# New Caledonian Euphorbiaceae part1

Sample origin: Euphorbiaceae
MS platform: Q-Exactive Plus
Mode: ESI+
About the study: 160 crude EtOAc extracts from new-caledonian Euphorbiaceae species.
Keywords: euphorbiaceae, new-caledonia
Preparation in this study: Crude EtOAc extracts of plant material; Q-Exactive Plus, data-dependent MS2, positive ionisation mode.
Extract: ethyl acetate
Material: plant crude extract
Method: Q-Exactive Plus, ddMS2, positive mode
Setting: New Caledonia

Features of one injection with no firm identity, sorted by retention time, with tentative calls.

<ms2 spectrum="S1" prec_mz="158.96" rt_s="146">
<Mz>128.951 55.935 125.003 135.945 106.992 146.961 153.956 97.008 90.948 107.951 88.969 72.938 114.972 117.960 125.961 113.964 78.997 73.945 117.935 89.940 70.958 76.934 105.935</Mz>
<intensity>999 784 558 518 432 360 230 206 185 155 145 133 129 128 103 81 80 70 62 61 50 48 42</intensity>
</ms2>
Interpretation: Reads as inorganic or metal-containing ion.

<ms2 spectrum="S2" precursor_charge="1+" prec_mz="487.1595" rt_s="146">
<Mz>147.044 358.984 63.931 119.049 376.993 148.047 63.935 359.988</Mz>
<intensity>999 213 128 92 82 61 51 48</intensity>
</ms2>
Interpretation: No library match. No confident formula.

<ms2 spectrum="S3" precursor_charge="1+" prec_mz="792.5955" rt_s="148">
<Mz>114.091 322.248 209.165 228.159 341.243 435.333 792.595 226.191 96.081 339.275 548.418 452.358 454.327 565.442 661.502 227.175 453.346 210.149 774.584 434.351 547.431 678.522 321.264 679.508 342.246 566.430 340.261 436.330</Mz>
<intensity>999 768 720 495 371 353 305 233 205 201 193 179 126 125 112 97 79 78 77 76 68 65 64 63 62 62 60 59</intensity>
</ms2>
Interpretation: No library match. No confident formula. Small ions: 114.091 C6H12NO+, 96.081 C6H10N+.
